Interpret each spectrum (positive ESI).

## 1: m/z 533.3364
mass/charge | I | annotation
98.9847 | 100 | H4O4P+
130.0653 | 21 | 
100.9888 | 19 | 
236.0910 | 18 | 
105.0703 | 13 | C8H9+
355.1652 | 13 | 
182.0814 | 13 | 
364.1414 | 12 | 
155.0468 | 12 | C4H12O4P+
211.1101 | 9 | C8H20O4P+
312.1710 | 7 | 
208.0960 | 7 | 
120.0809 | 7 | 
122.0608 | 6 | 
212.1115 | 6 | 
95.0496 | 6 | C6H7O+
111.0445 | 5 | C6H7O2+
144.0808 | 5 | 
137.0235 | 5 | C7H5O3+
271.1447 | 5 | 
366.1566 | 5 | 
81.0341 | 4 | C5H5O+
213.1145 | 4 | 
268.1762 | 4 | 
337.1541 | 4 | C11H31O7P2+
109.1017 | 4 | C8H13+
160.0760 | 4 | 
121.0648 | 4 | 
91.0547 | 4 | 
174.0912 | 4 | 
133.1015 | 4 | 
157.0508 | 4 | 
129.0548 | 4 | 
258.1133 | 4 | 
156.0505 | 3 | 
98.0606 | 3 | 
Which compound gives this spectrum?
Ion formula probably C24H55O8P2+. Estimated probability 0.60. Eluted at 12.2 min.

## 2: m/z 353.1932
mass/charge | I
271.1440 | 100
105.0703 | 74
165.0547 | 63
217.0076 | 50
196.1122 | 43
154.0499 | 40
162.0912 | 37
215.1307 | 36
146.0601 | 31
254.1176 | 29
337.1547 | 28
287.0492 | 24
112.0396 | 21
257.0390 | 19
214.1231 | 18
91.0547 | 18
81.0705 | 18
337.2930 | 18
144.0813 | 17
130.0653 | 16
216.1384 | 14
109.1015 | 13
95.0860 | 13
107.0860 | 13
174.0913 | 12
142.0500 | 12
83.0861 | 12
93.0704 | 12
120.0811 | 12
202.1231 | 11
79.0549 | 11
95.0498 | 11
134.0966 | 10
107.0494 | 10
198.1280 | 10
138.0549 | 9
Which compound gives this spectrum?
Fragments with one fitting formula: 174.0913 C11H12NO+, 146.0601 C9H8NO+, 144.0813 C10H10N+, 142.0500 C6H8NO3+, 138.0549 C7H8NO2+, 134.0966 C9H12N+, 130.0653 C9H8N+, 120.0811 C8H10N+, 112.0396 C5H6NO2+, 109.1015 C8H13+, 107.0860 C8H11+, 107.0494 C7H7O+, 105.0703 C8H9+, 95.0860 C7H11+, 95.0498 C6H7O+, 93.0704 C7H9+, 91.0547 C7H7+, 83.0861 C6H11+, 81.0705 C6H9+, 79.0549 C6H7+. Often a marker: 130.0653 (indole methylene), 91.0547 (benzyl or tropylium); isomers are possible. Formula: undetermined. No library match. Eluted at 12.1 min.

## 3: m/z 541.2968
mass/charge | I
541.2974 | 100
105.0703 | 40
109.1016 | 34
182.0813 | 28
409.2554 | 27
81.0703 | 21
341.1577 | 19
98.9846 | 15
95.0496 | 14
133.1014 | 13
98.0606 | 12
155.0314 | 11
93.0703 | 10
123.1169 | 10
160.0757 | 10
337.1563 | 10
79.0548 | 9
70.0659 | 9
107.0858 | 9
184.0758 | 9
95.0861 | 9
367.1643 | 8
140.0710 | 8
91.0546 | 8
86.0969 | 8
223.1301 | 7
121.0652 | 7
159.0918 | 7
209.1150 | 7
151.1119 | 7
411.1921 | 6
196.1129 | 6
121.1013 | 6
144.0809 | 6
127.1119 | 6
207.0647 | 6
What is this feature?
Neutral losses: C5H8O4 to 409.2554. Fragments with one fitting formula: 160.0757 C10H10NO+, 159.0918 C10H11N2+, 151.1119 C10H15O+, 144.0809 C10H10N+, 140.0710 C7H10NO2+, 133.1014 C10H13+, 127.1119 C8H15O+, 123.1169 C9H15+, 121.1013 C9H13+, 121.0652 C8H9O+, 109.1016 C8H13+, 107.0858 C8H11+, 105.0703 C8H9+, 98.0606 C5H8NO+, 95.0861 C7H11+, 95.0496 C6H7O+, 93.0703 C7H9+, 91.0546 C7H7+, 86.0969 C5H12N+, 81.0703 C6H9+, 79.0548 C6H7+. Often a marker: 159.0918 (tryptophan immonium), 91.0546 (benzyl or tropylium); isomers are possible. Formula: undetermined. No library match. Eluted at 12.1 min.

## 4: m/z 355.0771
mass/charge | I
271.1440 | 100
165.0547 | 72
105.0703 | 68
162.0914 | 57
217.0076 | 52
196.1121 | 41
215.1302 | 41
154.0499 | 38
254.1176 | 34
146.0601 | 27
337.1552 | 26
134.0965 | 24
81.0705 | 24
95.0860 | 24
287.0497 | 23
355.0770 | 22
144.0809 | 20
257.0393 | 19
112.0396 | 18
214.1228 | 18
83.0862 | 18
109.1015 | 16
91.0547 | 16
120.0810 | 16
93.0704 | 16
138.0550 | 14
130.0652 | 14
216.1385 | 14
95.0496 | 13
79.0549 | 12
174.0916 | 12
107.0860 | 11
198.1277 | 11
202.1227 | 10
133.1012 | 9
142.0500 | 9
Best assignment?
Fragments with one fitting formula: 154.0499 C7H8NO3+, 146.0601 C9H8NO+, 144.0809 C10H10N+, 142.0500 C6H8NO3+, 138.0550 C7H8NO2+, 134.0965 C9H12N+, 133.1012 C10H13+, 130.0652 C9H8N+, 120.0810 C8H10N+, 112.0396 C5H6NO2+, 109.1015 C8H13+, 107.0860 C8H11+, 105.0703 C8H9+, 95.0860 C7H11+, 95.0496 C6H7O+, 93.0704 C7H9+, 91.0547 C7H7+, 83.0862 C6H11+, 81.0705 C6H9+, 79.0549 C6H7+. Often a marker: 120.0810 (phenylalanine immonium), 91.0547 (benzyl or tropylium); isomers are possible. Formula: undetermined. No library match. Eluted at 12.2 min.

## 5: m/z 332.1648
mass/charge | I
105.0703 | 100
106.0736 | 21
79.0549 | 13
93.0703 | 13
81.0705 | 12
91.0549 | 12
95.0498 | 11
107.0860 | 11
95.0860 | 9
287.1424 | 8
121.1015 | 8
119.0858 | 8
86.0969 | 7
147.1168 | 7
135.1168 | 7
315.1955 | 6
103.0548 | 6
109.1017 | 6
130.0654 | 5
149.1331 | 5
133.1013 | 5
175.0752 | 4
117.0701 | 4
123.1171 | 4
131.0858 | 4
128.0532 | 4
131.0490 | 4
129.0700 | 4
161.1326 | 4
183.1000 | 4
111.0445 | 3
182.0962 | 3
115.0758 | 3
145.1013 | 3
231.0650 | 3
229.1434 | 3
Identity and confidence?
Ranked ion formulas (unconfirmed): C22H22NO2+ 0.77. The first would be C22H21NO2 as [M+H]+. If C22H22NO2+: fragments: 175.0752 C11H11O2+, 147.1168 C11H15+, 135.1168 C10H15+, 133.1013 C10H13+, 131.0858 C10H11+, 130.0654 C9H8N+, 123.1171 C9H15+, 121.1015 C9H13+, 119.0858 C9H11+, 117.0701 C9H9+, 109.1017 C8H13+, 107.0860 C8H11+, 105.0703 C8H9+, 103.0548 C8H7+, 95.0860 C7H11+, 95.0498 C6H7O+, 93.0703 C7H9+, 91.0549 C7H7+, 86.0969 C5H12N+, 81.0705 C6H9+, 79.0549 C6H7+. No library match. Eluted at 12.2 min.

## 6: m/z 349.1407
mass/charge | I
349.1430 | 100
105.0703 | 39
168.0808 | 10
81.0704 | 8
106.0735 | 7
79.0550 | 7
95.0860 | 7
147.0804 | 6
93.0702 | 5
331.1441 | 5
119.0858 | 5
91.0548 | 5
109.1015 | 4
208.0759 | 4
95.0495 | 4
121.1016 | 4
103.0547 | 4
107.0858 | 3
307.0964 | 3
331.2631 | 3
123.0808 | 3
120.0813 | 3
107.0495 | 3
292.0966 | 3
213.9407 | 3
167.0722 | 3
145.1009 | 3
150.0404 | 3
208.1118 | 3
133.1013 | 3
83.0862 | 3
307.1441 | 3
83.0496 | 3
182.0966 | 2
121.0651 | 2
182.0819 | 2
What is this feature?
Fragments with one fitting formula: 147.0804 C10H11O+, 133.1013 C10H13+, 123.0808 C8H11O+, 121.1016 C9H13+, 121.0651 C8H9O+, 120.0813 C8H10N+, 119.0858 C9H11+, 109.1015 C8H13+, 107.0858 C8H11+, 107.0495 C7H7O+, 105.0703 C8H9+, 103.0547 C8H7+, 95.0860 C7H11+, 95.0495 C6H7O+, 93.0702 C7H9+, 91.0548 C7H7+, 83.0862 C6H11+, 83.0496 C5H7O+, 81.0704 C6H9+. Formula: undetermined. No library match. Eluted at 12.1 min.

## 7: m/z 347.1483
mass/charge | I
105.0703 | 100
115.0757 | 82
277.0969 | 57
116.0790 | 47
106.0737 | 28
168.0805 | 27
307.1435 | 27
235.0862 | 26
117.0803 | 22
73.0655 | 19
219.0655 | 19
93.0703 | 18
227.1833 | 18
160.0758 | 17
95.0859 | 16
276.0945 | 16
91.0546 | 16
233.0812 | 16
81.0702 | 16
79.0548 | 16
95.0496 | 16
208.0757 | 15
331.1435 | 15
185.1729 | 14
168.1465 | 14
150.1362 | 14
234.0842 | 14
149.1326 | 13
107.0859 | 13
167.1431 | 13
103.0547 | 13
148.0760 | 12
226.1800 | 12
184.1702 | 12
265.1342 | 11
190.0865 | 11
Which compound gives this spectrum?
Fragments with one fitting formula: 167.1431 C11H19O+, 160.0758 C10H10NO+, 149.1326 C11H17+, 115.0757 C6H11O2+, 107.0859 C8H11+, 105.0703 C8H9+, 103.0547 C8H7+, 95.0859 C7H11+, 95.0496 C6H7O+, 93.0703 C7H9+, 91.0546 C7H7+, 81.0702 C6H9+, 79.0548 C6H7+, 73.0655 C4H9O+. Often a marker: 91.0546 (benzyl or tropylium); isomers are possible. Formula: undetermined. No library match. Eluted at 12.3 min.

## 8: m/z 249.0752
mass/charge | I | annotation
207.0652 | 100 | C11H11O4+ (C2H2O lost)
249.0759 | 50 | precursor
105.0703 | 39 | C8H9+
119.0858 | 28 | C9H11+
91.0547 | 28 | C7H7+
93.0704 | 25 | C7H9+
177.0546 | 23 | C10H9O3+ (C3H4O2 lost)
231.0652 | 23 | C13H11O4+ (H2O lost)
107.0859 | 22 | 
81.0705 | 21 | C6H9+
95.0860 | 21 | 
133.1012 | 20 | C10H13+
79.0549 | 20 | C6H7+
203.0703 | 18 | C12H11O3+ (CH2O2 lost)
147.1170 | 16 | 
121.1014 | 16 | 
175.0746 | 15 | 
189.1641 | 12 | 
109.1018 | 12 | 
135.0441 | 11 | C8H7O2+
95.0496 | 11 | C6H7O+
161.0592 | 11 | C10H9O2+ (C3H4O3 lost)
161.0959 | 10 | C11H13O+ (C2O4 lost)
135.1168 | 10 | 
133.0652 | 10 | C9H9O+
189.0542 | 10 | C11H9O3+ (C2H4O2 lost)
175.1479 | 9 | 
147.0805 | 9 | C10H11O+
109.0653 | 9 | C7H9O+
145.1012 | 9 | 
191.0335 | 9 | C10H7O4+ (C3H6O lost)
129.0703 | 9 | C10H9+
117.0702 | 9 | C9H9+
137.0598 | 8 | C8H9O2+
175.1112 | 8 | 
231.1747 | 8 | 
Best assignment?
Ion C13H13O5+, likely [M+H]+ of C13H12O5; structure open. Estimated probability 0.82. Eluted at 12.2 min.

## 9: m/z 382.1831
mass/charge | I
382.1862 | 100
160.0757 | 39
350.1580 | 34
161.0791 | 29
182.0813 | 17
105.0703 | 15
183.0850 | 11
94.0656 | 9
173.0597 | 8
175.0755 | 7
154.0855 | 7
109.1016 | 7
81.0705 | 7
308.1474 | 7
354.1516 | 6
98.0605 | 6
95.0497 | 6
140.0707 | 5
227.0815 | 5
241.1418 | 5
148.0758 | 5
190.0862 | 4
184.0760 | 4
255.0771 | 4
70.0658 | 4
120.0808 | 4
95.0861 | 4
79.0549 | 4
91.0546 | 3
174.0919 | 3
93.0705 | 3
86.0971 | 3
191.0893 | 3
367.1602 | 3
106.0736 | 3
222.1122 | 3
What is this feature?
Neutral losses: C2H4 to 354.1516, CH4O to 350.1580. Fragments with one fitting formula: 160.0757 C10H10NO+, 148.0758 C9H10NO+, 140.0707 C7H10NO2+, 120.0808 C8H10N+, 109.1016 C8H13+, 105.0703 C8H9+, 98.0605 C5H8NO+, 95.0861 C7H11+, 95.0497 C6H7O+, 94.0656 C6H8N+, 93.0705 C7H9+, 91.0546 C7H7+, 86.0971 C5H12N+, 81.0705 C6H9+, 79.0549 C6H7+, 70.0658 C4H8N+. Formula: undetermined. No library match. Eluted at 12.3 min.

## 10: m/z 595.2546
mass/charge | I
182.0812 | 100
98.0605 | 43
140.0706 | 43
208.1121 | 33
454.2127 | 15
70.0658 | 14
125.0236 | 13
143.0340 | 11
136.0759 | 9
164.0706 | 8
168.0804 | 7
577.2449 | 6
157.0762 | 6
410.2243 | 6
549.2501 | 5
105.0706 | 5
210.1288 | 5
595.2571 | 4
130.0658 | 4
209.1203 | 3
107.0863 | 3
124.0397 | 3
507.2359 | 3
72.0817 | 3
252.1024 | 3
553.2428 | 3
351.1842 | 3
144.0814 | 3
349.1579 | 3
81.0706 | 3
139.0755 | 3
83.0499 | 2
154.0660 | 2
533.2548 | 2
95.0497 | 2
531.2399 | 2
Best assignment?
Fragments with one fitting formula: 157.0762 C10H9N2+, 143.0340 C6H7O4+, 140.0706 C7H10NO2+, 136.0759 C8H10NO+, 125.0236 C6H5O3+, 98.0605 C5H8NO+. Ranked ion formulas (unconfirmed): C26H39N6O8S+ 0.29; C34H35N4O6+ 0.10. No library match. Eluted at 12.3 min.

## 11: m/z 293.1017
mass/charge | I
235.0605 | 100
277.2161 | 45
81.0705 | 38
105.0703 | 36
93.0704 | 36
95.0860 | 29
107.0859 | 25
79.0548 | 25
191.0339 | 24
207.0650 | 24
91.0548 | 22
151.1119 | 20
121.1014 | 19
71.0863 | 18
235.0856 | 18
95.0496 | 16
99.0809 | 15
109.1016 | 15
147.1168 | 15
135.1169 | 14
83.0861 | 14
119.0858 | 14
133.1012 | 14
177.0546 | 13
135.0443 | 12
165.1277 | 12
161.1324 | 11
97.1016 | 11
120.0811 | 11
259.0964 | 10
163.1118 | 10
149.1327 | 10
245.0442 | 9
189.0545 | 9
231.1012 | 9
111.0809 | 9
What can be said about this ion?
Fragments with one fitting formula: 165.1277 C11H17O+, 163.1118 C11H15O+, 151.1119 C10H15O+, 147.1168 C11H15+, 135.1169 C10H15+, 133.1012 C10H13+, 121.1014 C9H13+, 120.0811 C8H10N+, 119.0858 C9H11+, 111.0809 C7H11O+, 109.1016 C8H13+, 107.0859 C8H11+, 105.0703 C8H9+, 99.0809 C6H11O+, 97.1016 C7H13+, 95.0860 C7H11+, 95.0496 C6H7O+, 93.0704 C7H9+, 91.0548 C7H7+, 83.0861 C6H11+, 81.0705 C6H9+, 79.0548 C6H7+. Often a marker: 91.0548 (benzyl or tropylium); isomers are possible. Formula: undetermined. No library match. Eluted at 12.2 min.

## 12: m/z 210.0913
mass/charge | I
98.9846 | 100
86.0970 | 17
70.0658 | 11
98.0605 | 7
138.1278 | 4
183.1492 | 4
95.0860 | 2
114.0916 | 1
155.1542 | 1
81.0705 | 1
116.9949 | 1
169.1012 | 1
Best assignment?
Fragments with one fitting formula: 86.0970 C5H12N+. Often a marker: 86.0970 (leucine or isoleucine immonium); isomers are possible. Formula: undetermined. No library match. Eluted at 12.1 min.

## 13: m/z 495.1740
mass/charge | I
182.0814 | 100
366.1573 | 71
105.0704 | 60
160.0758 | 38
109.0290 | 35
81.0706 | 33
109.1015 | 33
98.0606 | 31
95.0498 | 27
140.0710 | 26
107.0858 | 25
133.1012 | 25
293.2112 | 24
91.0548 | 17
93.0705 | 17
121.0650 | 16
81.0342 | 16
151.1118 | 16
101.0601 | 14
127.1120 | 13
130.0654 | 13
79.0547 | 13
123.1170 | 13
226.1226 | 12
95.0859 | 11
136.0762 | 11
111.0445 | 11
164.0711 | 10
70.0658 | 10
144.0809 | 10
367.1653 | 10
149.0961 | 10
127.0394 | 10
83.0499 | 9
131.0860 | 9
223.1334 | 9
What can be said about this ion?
Fragments with one fitting formula: 160.0758 C10H10NO+, 151.1118 C10H15O+, 149.0961 C10H13O+, 144.0809 C10H10N+, 140.0710 C7H10NO2+, 136.0762 C8H10NO+, 133.1012 C10H13+, 131.0860 C10H11+, 130.0654 C9H8N+, 127.1120 C8H15O+, 127.0394 C6H7O3+, 123.1170 C9H15+, 121.0650 C8H9O+, 111.0445 C6H7O2+, 109.1015 C8H13+, 109.0290 C6H5O2+, 107.0858 C8H11+, 105.0704 C8H9+, 101.0601 C5H9O2+, 98.0606 C5H8NO+, 95.0859 C7H11+, 95.0498 C6H7O+, 93.0705 C7H9+, 91.0548 C7H7+, 79.0547 C6H7+. Often a marker: 91.0548 (benzyl or tropylium); isomers are possible. Formula: undetermined. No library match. Eluted at 12.2 min.

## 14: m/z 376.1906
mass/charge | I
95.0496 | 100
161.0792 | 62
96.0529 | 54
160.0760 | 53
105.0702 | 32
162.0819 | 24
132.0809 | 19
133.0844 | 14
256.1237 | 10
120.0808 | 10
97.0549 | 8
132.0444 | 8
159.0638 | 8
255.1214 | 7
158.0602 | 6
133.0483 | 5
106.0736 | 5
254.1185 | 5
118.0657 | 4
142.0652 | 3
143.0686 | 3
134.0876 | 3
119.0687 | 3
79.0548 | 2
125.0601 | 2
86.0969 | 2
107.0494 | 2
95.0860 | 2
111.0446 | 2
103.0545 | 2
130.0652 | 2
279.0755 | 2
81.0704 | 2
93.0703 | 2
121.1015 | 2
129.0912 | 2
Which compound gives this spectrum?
Fragments with one fitting formula: 158.0602 C10H8NO+, 132.0809 C9H10N+, 132.0444 C8H6NO+, 120.0808 C8H10N+, 105.0702 C8H9+, 95.0496 C6H7O+. Formula: undetermined. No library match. Eluted at 12.1 min.

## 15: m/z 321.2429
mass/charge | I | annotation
105.0702 | 100 | C8H9+
177.0546 | 38 | 
81.0705 | 28 | C6H9+
93.0703 | 27 | C7H9+
321.2432 | 27 | precursor
95.0859 | 26 | C7H11+
107.0858 | 25 | C8H11+
205.0494 | 23 | 
91.0548 | 22 | C7H7+
109.1015 | 22 | C8H13+
289.1807 | 21 | 
106.0736 | 20 | 
149.1325 | 20 | C11H17+
247.0596 | 19 | 
303.2314 | 18 | 
79.0548 | 18 | C6H7+
119.0857 | 18 | C9H11+
121.1013 | 18 | C9H13+
123.1170 | 16 | C9H15+
219.0655 | 16 | 
133.1011 | 14 | C10H13+
145.1011 | 13 | C11H13+
151.1119 | 12 | C10H15O+
95.0496 | 12 | C6H7O+
245.0451 | 11 | 
131.0857 | 11 | C10H11+
135.1167 | 11 | C10H15+
109.0652 | 10 | C7H9O+
149.0600 | 9 | C9H9O2+
121.0655 | 8 | C8H9O+
123.0811 | 8 | C8H11O+
135.0810 | 8 | C9H11O+
159.1173 | 8 | C12H15+
147.1173 | 8 | C11H15+
83.0864 | 8 | C6H11+
275.1140 | 8 | 
Which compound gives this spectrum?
Ion C20H33O3+, likely [M+H]+ of C20H32O3; structure open. Estimated probability 0.85. Eluted at 12.1 min.

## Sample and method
Study organism: Streptomyces
Instrument: Q Exactive
Study design: Streptomyces species, including clavulanic acid producers, were grown on solid media and extracted with methanol (M) or PBS. Extracts were compared by untargeted LC-MS/MS to link metabolites to biosynthetic gene clusters. Runs include overexpression and knockout strains versus wild type, several media, environmental samples, media controls and blanks.
Run details: extract: methanol; genotype: wild type
Study: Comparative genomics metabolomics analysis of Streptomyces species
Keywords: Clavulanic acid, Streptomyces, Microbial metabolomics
